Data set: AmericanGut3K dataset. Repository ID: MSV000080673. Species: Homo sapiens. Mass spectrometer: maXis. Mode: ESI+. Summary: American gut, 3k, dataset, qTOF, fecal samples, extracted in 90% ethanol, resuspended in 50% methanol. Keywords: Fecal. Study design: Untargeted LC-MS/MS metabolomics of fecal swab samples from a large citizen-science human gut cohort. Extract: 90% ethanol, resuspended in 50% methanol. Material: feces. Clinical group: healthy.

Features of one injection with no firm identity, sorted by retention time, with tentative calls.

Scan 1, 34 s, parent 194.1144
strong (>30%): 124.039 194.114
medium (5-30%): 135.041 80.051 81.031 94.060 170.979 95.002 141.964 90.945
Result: Neutral losses: C3H9N to 135.041.

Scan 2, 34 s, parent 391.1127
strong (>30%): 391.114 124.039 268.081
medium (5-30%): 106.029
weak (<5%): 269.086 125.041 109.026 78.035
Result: [M+H]+ of C18H18N2O8; a weak lead is O=C(OC1C(O)C(O)C(OC(=O)c2cccnc2)C(O)C1O)c1cccnc1 or something close to it. Class: Pyridines and derivatives. Estimated probability 0.51.
Peaks: 391.114 C18H19N2O8+ precursor; 268.081 C12H14NO6+; 124.039 C6H6NO2+; 106.029 C6H4NO+
Chance of each structure for C18H18N2O8 [M+H]+: O=C(OC1C(O)C(O)C(OC(=O)c2cccnc2)C(O)C1O)c1cccnc1, p=0.11; O=C(OCC1OC(OC(=O)c2cccnc2)C(O)C(O)C1O)c1cccnc1 (in silico), p=0.05; not listed, p=0.84

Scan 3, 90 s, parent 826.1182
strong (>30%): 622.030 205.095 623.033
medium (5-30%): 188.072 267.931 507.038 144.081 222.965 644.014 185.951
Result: Fragments with one fitting formula: 144.081 C10H10N+.

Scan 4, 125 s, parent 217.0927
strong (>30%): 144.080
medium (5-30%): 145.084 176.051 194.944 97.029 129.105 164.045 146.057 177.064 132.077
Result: Fragments with one fitting formula: 144.080 C10H10N+.

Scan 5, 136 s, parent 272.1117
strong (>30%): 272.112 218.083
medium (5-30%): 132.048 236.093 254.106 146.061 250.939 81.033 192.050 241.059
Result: Best ion formula, uncertain: C12H18NO6+.

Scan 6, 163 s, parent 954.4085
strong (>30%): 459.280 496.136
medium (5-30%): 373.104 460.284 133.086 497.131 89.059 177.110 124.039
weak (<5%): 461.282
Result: Fragments with one fitting formula: 133.086 C6H13O3+, 89.059 C4H9O2+. Possible markers: 133.086 (polyethylene glycol unit).

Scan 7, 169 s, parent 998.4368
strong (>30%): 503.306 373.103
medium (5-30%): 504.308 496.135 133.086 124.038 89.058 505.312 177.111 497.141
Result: Fragments with one fitting formula: 133.086 C6H13O3+, 89.058 C4H9O2+. Possible markers: 133.086 (polyethylene glycol unit).

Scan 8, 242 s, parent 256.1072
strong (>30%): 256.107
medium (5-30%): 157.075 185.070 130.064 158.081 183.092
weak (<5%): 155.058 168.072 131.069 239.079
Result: Neutral losses: NH3 to 239.079. Tentative formulas, best first: C14H14N3O2+ (45% of fragment height). The first would be C14H13N3O2 as [M+H]+. If C14H14N3O2+: main product ions: 239.079 C14H11N2O2+, 185.070 C11H9N2O+, 157.075 C10H9N2+, 130.064 C9H8N+.

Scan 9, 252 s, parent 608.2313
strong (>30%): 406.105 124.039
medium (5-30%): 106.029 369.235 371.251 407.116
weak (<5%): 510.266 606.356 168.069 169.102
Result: Best ion formula, uncertain: C29H38NO13+. Some main peaks are unassigned, so the spectrum may be mixed.

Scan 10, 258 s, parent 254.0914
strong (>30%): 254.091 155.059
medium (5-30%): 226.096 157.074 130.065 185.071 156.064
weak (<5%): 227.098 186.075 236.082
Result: Likely formula C14H11N3O2 ([M+H]+, ion C14H12N3O2+). Estimated probability 0.89.
Peaks: 254.091 C14H12N3O2+ precursor; 236.082 C14H10N3O+; 226.096 C13H12N3O+; 185.071 C11H9N2O+; 155.059 C10H7N2+; 130.065 C9H8N+
Chance of each structure for C14H11N3O2 [M+H]+: Cc1nc(O)c(C=C2C=Nc3ccccc32)[nH]c1=O (in silico), p=0.23; not listed, p=0.77

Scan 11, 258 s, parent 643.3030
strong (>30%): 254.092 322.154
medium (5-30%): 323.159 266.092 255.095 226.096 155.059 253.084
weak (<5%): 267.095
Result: Likely formula C19H19N3O2 ([2M+H]+, ion C38H39N6O4+). This ion alone may not settle the call. Estimated probability 0.75.
Peaks: 322.154 C19H20N3O2+; 266.092 C15H12N3O2+; 254.092 C14H12N3O2+; 226.096 C13H12N3O+; 155.059 C10H7N2+

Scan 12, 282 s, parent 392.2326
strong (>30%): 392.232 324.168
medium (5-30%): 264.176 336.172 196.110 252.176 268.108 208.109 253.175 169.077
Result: Best ion formula, uncertain: C24H30N3O2+. Estimated probability 0.58.
Peaks: 392.232 C24H30N3O2+ precursor; 324.168 C19H22N3O2+; 268.108 C15H14N3O2+; 208.109 C15H14N+; 196.110 C14H14N+
Chance of each structure for C24H29N3O2 [M+H]+: isoechinulin A, C=CC(C)(C)c1[nH]c2ccc(CC=C(C)C)cc2c1C=C1NC(=O)C(C)NC1=O, p=0.21; Neoechinulin D, C=CC(C)(C)c1[nH]c2cc(CC=C(C)C)ccc2c1C=C1N=C(O)C(C)N=C1O, p=0.06; not listed, p=0.73

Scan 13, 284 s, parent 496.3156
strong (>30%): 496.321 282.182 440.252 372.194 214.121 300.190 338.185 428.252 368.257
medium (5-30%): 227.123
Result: Neutral losses: C4H8 to 440.252, C5H8 to 428.252.

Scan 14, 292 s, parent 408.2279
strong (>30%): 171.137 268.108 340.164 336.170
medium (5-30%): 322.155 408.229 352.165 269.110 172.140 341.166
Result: Likely formula C24H29N3O3 ([M+H]+, ion C24H30N3O3+). A better scan would help confirm this. Estimated probability 0.92.
Peaks: 408.229 C24H30N3O3+ precursor; 352.165 C20H22N3O3+; 340.164 C19H22N3O3+; 268.108 C15H14N3O2+; 171.137 C10H19O2+

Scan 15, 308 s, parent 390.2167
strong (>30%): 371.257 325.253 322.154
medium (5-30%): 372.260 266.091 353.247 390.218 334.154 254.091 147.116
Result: Likely formula C24H27N3O2 ([M+H]+, ion C24H28N3O2+). Some main peaks are unassigned, so the spectrum may be mixed.
